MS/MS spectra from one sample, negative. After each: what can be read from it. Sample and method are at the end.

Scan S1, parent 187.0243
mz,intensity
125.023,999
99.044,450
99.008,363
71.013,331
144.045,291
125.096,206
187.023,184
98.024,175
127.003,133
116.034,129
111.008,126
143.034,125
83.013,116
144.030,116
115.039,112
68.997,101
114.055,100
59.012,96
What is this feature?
Losses from the precursor: CO2 to 143.034, C2H4O2 to 127.003. No formula scored well. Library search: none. CE 27.5.

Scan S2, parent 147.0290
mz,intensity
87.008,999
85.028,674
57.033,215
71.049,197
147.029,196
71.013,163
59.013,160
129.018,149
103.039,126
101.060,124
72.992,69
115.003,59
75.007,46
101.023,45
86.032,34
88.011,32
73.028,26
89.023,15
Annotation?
Losses from the precursor: H2O to 129.018, CO2 to 103.039, C2H4O2 to 87.008. No formula scored well. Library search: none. CE 27.5.

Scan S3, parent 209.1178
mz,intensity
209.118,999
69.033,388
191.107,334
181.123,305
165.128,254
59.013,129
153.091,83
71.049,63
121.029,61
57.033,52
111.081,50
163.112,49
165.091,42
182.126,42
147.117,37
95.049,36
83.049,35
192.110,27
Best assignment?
Best ion formula, uncertain: C12H17O3-. The call may need more than this one scan. CE 27.5.
Peak assignments: 111.081 = C7H11O- (loss of C5H6O2) | 121.029 = C7H5O2- (loss of C5H12O) | 147.117 = C11H15- (loss of CH2O3) | 153.091 = C9H13O2- (loss of C3H4O) | 163.112 = C11H15O- (loss of CH2O2) | 165.091 = C10H13O2- (loss of C2H4O) | 165.128 = C11H17O- (loss of CO2) | 181.123 = C11H17O2- (loss of CO) | 191.107 = C12H15O2- (loss of H2O) | 209.118 = C12H17O3- precursor

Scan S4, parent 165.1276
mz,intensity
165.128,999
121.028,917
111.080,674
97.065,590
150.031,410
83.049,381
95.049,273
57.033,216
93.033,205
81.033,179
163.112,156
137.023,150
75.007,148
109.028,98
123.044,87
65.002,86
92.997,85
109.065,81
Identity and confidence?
Best ion formula, uncertain: C11H17O-. The call may need more than this one scan. CE 27.5.

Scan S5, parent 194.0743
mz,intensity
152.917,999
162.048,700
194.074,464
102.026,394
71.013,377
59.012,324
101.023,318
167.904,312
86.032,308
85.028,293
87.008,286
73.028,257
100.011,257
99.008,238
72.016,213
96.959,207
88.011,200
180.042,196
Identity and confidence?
Losses from the precursor: CH4O to 162.048. No formula scored well. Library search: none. CE 27.5.

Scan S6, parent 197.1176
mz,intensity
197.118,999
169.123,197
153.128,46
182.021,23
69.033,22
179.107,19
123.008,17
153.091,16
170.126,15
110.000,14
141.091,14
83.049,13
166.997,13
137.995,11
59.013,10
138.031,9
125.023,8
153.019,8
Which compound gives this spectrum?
Best ion formula, uncertain: C11H17O3-. The call may need more than this one scan. CE 27.5.
Peak assignments: 125.023 = C6H5O3- (loss of C5H12) | 153.091 = C9H13O2- (loss of C2H4O) | 153.128 = C10H17O- (loss of CO2) | 169.123 = C10H17O2- (loss of CO) | 179.107 = C11H15O2- (loss of H2O) | 197.118 = C11H17O3- precursor

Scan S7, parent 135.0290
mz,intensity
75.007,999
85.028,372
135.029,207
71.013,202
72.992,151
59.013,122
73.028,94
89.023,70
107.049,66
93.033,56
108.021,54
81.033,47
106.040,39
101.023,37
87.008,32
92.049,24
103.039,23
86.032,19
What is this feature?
Composition C4H7O5-; not identified further. CE 27.5.

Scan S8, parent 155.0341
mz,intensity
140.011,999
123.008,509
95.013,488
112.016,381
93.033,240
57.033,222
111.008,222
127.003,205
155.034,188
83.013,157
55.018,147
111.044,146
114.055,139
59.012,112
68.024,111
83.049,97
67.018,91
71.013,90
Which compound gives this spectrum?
Losses from the precursor: C2H4 to 127.003, CH4O to 123.008, CO2 to 111.044, C2H4O2 to 95.013. No formula scored well. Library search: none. CE 27.5.

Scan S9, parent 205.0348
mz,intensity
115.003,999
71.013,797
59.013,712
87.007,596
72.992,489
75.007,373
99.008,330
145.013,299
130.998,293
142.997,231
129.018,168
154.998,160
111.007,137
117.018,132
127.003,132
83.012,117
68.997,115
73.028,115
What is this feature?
Best ion formula, uncertain: C7H9O7-. The call may need more than this one scan. CE 27.5.

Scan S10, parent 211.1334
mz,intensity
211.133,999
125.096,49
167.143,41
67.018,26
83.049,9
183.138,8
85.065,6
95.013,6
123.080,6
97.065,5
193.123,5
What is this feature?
Losses from the precursor: H2O to 193.123, CO to 183.138, CO2 to 167.143. No formula scored well. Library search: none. CE 27.5.

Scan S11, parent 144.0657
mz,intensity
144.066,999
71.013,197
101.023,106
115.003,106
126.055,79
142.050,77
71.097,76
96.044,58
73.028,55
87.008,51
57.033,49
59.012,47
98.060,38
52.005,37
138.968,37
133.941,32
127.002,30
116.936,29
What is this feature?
Losses from the precursor: H2O to 126.055, CH2O2 to 98.060. No formula scored well. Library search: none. CE 27.5.

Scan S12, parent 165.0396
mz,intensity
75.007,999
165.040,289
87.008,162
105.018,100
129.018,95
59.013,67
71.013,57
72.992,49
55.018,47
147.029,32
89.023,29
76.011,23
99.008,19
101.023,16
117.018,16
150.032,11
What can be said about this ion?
Best ion formula, uncertain: C5H9O6-. The call may need more than this one scan. CE 27.5.

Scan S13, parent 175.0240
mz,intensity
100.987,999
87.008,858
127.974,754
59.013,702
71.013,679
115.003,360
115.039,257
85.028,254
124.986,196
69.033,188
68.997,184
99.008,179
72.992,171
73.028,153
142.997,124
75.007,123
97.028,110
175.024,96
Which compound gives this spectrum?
Best ion formula, uncertain: C6H7O6-. The call may need more than this one scan. CE 27.5.

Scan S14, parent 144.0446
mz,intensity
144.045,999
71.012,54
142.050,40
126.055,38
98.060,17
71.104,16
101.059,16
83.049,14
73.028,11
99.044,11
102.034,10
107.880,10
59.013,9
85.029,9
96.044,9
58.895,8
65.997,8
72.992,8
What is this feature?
Losses from the precursor: C2H2O to 102.034, C6H6 to 65.997. No formula scored well. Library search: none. CE 27.5.

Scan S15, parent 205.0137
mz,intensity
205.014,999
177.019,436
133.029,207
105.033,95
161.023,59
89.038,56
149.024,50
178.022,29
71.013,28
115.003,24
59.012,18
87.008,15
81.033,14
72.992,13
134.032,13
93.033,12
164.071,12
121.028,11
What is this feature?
Losses from the precursor: CO to 177.019, CO2 to 161.023. No formula scored well. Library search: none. CE 27.5.

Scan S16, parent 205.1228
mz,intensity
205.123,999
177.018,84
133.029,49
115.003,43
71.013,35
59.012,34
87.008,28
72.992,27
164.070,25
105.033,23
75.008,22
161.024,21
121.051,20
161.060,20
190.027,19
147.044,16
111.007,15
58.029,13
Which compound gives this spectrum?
Best ion formula, uncertain: C13H17O2-. CE 27.5.

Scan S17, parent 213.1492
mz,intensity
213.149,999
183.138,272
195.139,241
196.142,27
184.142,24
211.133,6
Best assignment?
C12H21O3-; most likely C12H22O3 as [M-H]-. No structure assigned. CE 27.5.
Peak assignments: 183.138 = C11H19O2- (loss of CH2O) | 195.139 = C12H19O2- (loss of H2O) | 213.149 = C12H21O3- precursor

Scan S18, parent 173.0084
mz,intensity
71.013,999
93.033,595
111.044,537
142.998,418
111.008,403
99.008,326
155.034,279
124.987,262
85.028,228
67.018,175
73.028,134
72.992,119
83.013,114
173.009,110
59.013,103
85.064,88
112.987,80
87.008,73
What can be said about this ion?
Composition C6H5O6-; not identified further. CE 27.5.

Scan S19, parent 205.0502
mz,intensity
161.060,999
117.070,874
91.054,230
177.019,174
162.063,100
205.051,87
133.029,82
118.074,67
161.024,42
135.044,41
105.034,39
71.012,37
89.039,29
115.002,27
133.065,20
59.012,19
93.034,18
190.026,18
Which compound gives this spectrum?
Best ion formula, uncertain: C11H9O4-. The call may need more than this one scan. CE 27.5.
Peak assignments: 133.029 = C8H5O2- (loss of C3H4O2) | 135.044 = C8H7O2- (loss of C3H2O2) | 161.024 = C9H5O3- (loss of C2H4O) | 161.060 = C10H9O2- (loss of CO2) | 177.019 = C9H5O4- (loss of C2H4) | 205.051 = C11H9O4- precursor

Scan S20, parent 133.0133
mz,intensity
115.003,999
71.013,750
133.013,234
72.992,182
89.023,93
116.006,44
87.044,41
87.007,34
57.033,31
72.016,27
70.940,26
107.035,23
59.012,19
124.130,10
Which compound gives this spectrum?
Losses from the precursor: H2O to 115.003, C2H4O2 to 72.992. No formula scored well. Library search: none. CE 27.5.

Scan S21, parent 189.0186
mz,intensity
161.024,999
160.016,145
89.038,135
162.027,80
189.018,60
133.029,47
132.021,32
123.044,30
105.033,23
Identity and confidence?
Losses from the precursor: CO to 161.024. Formula candidates: C5H6ClN4O2- (76% of fragment height). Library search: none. CE 27.5.

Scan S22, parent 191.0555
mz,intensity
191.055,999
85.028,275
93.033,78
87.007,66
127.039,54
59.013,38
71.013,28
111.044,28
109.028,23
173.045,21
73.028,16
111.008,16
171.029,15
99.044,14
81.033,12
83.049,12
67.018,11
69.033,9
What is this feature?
Best ion formula, uncertain: C7H11O6-. The call may need more than this one scan. CE 27.5.

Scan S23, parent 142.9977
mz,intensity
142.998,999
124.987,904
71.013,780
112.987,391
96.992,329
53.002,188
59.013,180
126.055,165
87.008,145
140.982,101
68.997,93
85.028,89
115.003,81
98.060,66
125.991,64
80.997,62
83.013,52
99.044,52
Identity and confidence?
Losses from the precursor: H2O to 124.987, CH2O to 112.987, CH2O2 to 96.992, C2H2O3 to 68.997. No formula scored well. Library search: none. CE 27.5.

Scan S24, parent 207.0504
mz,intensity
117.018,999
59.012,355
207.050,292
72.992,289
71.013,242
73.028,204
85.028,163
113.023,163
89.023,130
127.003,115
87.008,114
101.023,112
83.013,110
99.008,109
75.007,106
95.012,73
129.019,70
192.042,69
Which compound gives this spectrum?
Best ion formula, uncertain: C7H11O7-. The call may need more than this one scan. CE 27.5.

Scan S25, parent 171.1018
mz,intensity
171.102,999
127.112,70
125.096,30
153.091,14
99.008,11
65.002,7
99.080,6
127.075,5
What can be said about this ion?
Losses from the precursor: H2O to 153.091, CO2 to 127.112, CH2O2 to 125.096. No formula scored well. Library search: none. CE 27.5.
